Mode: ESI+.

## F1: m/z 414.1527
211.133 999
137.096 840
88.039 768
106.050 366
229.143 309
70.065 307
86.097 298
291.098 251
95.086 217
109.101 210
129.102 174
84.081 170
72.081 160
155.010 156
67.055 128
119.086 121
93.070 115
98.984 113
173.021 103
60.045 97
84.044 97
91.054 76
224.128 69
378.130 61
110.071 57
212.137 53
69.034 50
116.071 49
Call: A weak lead: LPS 9:1;O, C15H28NO10P, [M+H]+. Elutes at 1.6 min.
Peak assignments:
60.045 C2H6NO+
67.055 C5H7+
69.034 C4H5O+
70.065 C4H8N+
72.081 C4H10N+
84.044 C4H6NO+
84.081 C5H10N+
86.097 C5H12N+
88.039 C3H6NO2+
91.054 C7H7+
93.070 C7H9+
95.086 C7H11+
98.984 H4O4P+
106.050 C3H8NO3+
109.101 C8H13+
116.071 C5H10NO2+
119.086 C9H11+
137.096 C9H13O+
155.010 C3H8O5P+
173.021 C3H10O6P+
211.133 C12H19O3+
224.128 C12H18NO3+
229.143 C12H21O4+
291.098 C12H20O6P+
378.130 C15H25NO8P+

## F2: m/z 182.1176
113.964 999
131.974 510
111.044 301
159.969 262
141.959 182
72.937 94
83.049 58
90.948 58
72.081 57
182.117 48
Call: Ion formula C10H16NO2+; adduct and structure open. A better scan would help confirm this. Some main peaks are unassigned, so the spectrum may be mixed. Elutes at 1.1 min.

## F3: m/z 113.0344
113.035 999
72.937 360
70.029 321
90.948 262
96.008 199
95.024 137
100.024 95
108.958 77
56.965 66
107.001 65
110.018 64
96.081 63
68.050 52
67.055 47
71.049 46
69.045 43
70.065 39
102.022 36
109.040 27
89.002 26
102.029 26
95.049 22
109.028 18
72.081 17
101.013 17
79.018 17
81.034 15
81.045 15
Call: Ion formula C4H5N2O2+; adduct and structure open. Elutes at 0.4 min.

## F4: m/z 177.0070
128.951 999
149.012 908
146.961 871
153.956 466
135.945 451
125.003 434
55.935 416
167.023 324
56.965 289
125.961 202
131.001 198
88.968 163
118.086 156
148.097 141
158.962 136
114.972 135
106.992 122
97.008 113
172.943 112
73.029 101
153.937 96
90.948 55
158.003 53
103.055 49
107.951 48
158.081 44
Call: Likely iron adduct ion: FeC2H9N4O2+. Elutes at 1.0 min.

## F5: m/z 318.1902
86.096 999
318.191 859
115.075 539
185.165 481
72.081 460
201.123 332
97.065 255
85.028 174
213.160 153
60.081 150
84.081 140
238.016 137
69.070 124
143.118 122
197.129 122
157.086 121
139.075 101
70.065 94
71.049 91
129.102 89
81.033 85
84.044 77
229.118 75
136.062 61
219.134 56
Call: Tentative composition C15H28NO6+. Elutes at 0.5 min.
Peak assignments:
60.081 C3H10N+
69.070 C5H9+
70.065 C4H8N+
71.049 C4H7O+
72.081 C4H10N+
81.033 C5H5O+
84.044 C4H6NO+
84.081 C5H10N+
85.028 C4H5O2+
86.096 C5H12N+
97.065 C6H9O+
115.075 C6H11O2+
139.075 C8H11O2+
157.086 C8H13O3+
318.191 C15H28NO6+ (precursor)

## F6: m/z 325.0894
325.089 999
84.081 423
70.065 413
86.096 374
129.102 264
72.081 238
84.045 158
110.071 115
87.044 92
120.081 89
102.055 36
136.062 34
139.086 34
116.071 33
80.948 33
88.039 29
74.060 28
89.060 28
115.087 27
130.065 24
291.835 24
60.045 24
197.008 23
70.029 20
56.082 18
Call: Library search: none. Formula: undetermined. Low-mass fragments fit 130.065 C9H8N+, 120.081 C8H10N+, 116.071 C5H10NO2+, 115.087 C5H11N2O+, 110.071 C5H8N3+, 102.055 C4H8NO2+, 89.060 C4H9O2+, 88.039 C3H6NO2+, 87.044 C4H7O2+, 86.096 C5H12N+, 84.081 C5H10N+, 84.045 C4H6NO+, 74.060 C3H8NO+, 72.081 C4H10N+, 70.065 C4H8N+, 60.045 C2H6NO+. Commonly read as 120.081 (phenylalanine immonium), 110.071 (histidine immonium), 86.096 (leucine or isoleucine immonium), though other structures fit. Elutes at 1.6 min.

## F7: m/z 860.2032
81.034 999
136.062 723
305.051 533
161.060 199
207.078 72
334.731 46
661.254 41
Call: Tentatively Cc1cn(C2CC(O)C(COP(=O)(O)OC3CC(n4cc(C)c(=O)[nH]c4=O)OC3COP(=O)(O)OC3CC(n4cnc5c(N)ncnc54)OC3CO)O2)c(=O)[nH]c1=O or a related isomer (C30H39N9O17P2, [M+H]+). Elutes at 1.3 min.
Structure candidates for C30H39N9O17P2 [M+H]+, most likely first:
Cc1cn(C2CC(O)C(COP(=O)(O)OC3CC(n4cc(C)c(=O)[nH]c4=O)OC3COP(=O)(O)OC3CC(n4cnc5c(N)ncnc54)OC3CO)O2)c(=O)[nH]c1=O (23%)
Cc1cn(C2CC(OP(=O)(O)OCC3OC(n4cc(C)c(=O)[nH]c4=O)CC3OP(=O)(O)OCC3OC(n4cnc5c(N)ncnc54)CC3O)C(CO)O2)c(=O)[nH]c1=O (18%)
Cc1cn(C2CC(O)C(COP(=O)(O)OC3CC(n4cnc5c(N)ncnc54)OC3COP(=O)(O)OC3CC(n4cc(C)c(=O)[nH]c4=O)OC3CO)O2)c(=O)[nH]c1=O (16%)
something else (43%)
Peak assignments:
81.034 C5H5O+
136.062 C5H6N5+

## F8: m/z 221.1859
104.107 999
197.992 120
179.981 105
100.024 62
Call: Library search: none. Candidate ion formulas, none certain: C10H25N2O3+ (40% of fragment height). Low-mass fragments fit 104.107 C5H14NO+. Commonly read as 104.107 (choline), though other structures fit. Elutes at 0.3 min.

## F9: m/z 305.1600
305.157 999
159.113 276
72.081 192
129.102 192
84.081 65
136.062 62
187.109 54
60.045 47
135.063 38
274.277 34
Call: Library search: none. Candidate ion formulas, none certain: C15H21N4O3+ (84% of fragment height). If right, neutral C15H20N4O3, [M+H]+. Under C15H21N4O3+: main product ions: 187.109 C8H15N2O3+, 159.113 C7H15N2O2+, 129.102 C6H13N2O+, 84.081 C5H10N+, 72.081 C4H10N+, 60.045 C2H6NO+. Elutes at 0.8 min.

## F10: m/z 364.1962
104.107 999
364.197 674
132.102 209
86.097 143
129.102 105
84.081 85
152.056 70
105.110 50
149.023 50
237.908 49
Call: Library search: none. Formula: undetermined. Low-mass fragments fit 132.102 C6H14NO2+, 129.102 C6H13N2O+, 104.107 C5H14NO+, 86.097 C5H12N+, 84.081 C5H10N+. Commonly read as 104.107 (choline), though other structures fit. Elutes at 0.6 min.

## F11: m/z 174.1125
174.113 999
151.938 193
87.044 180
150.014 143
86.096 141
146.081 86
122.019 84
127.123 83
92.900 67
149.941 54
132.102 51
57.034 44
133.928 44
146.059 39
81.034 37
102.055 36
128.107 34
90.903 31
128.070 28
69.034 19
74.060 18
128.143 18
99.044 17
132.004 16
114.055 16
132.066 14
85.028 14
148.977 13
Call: Ion C8H16NO3+, likely [M+H]+ of C8H15NO3; structure open. Elutes at 0.6 min.

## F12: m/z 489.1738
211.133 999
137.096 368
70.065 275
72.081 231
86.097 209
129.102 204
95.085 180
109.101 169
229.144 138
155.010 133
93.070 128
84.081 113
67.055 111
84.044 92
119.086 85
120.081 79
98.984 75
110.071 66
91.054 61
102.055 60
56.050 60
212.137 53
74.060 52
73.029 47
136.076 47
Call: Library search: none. Formula: undetermined. Low-mass fragments fit 137.096 C9H13O+, 129.102 C6H13N2O+, 120.081 C8H10N+, 119.086 C9H11+, 110.071 C5H8N3+, 109.101 C8H13+, 102.055 C4H8NO2+, 95.085 C7H11+, 93.070 C7H9+, 91.054 C7H7+, 86.097 C5H12N+, 84.081 C5H10N+, 84.044 C4H6NO+, 74.060 C3H8NO+, 72.081 C4H10N+, 70.065 C4H8N+, 67.055 C5H7+, 56.050 C3H6N+. Commonly read as 86.097 (leucine or isoleucine immonium), 70.065 (proline immonium), though other structures fit. Elutes at 1.6 min.

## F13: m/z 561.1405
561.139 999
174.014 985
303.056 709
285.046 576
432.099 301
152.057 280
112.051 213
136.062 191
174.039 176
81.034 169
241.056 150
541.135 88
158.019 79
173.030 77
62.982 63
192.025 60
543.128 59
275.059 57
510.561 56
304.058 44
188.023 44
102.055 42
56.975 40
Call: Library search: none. Candidate ion formulas, none certain: C22H23FN8O7P+ (94% of fragment height); C23H23ClFN8O6+ (94% of fragment height). Mass differences fit C5H7NO3 to 432.099. Low-mass fragments fit 136.062 C5H6N5+, 112.051 C4H6N3O+, 81.034 C5H5O+. Commonly read as 136.062 (protonated adenine), though other structures fit. Elutes at 0.4 min.

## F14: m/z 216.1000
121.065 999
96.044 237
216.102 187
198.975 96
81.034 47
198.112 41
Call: Ion C13H14NO2+, likely [M+H]+ of C13H13NO2; structure open. Elutes at 0.7 min.
Peak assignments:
81.034 C5H5O+
96.044 C5H6NO+
121.065 C8H9O+
216.102 C13H14NO2+ (precursor)

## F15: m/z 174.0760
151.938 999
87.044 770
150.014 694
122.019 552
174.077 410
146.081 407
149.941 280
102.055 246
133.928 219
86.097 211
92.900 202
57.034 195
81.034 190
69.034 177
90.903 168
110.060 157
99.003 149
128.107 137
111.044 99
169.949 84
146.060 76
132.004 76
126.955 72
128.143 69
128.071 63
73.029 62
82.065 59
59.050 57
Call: Tentative composition C7H12NO4+. The call may need more than this one scan. Elutes at 0.9 min.

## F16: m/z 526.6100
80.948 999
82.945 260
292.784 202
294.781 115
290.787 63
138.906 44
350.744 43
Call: Likely inorganic or metal-containing ion. Elutes at 0.3 min.

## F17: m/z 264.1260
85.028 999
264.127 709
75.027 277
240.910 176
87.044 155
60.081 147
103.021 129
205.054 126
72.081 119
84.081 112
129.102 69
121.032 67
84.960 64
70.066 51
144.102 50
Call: Ion formula C11H22NO4S+; adduct and structure open. Class: Fatty Acyls. Elutes at 0.7 min.
Structure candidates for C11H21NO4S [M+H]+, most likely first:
CSCCC(=O)OC(CC(=O)[O-])C[N+](C)(C)C (30%)
something else (70%)
Peak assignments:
60.081 C3H10N+
70.066 C4H8N+
72.081 C4H10N+
75.027 C3H7S+
84.081 C5H10N+
85.028 C4H5O2+
87.044 C4H7O2+
103.021 C4H7OS+
121.032 C4H9O2S+
144.102 C7H14NO2+
205.054 C8H13O4S+
264.127 C11H22NO4S+ (precursor)

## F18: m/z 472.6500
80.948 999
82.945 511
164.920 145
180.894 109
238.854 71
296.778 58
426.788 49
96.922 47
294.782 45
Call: Likely inorganic or metal-containing ion. Elutes at 0.3 min.

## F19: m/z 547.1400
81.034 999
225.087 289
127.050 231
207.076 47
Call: [M+H]+ of C20H27N4O12P; best candidate, uncertain: Cc1cn(C2CC(O)C(COP(=O)(O)OC3CC(n4cc(C)c(=O)[nH]c4=O)OC3CO)O2)c(=O)[nH]c1=O. Elutes at 1.2 min.
Peak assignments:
81.034 C5H5O+
127.050 C5H7N2O2+
207.076 C10H11N2O3+
225.087 C10H13N2O4+

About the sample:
Source given for the study: environmental samples
Acquired on: Q Exactive
Preparation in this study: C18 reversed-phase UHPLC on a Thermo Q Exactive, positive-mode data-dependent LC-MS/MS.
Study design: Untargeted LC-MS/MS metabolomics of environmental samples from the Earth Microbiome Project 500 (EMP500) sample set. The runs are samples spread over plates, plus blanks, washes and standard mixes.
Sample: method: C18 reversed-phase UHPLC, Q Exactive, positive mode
Study: EMP 500 Metabolomics
Keywords: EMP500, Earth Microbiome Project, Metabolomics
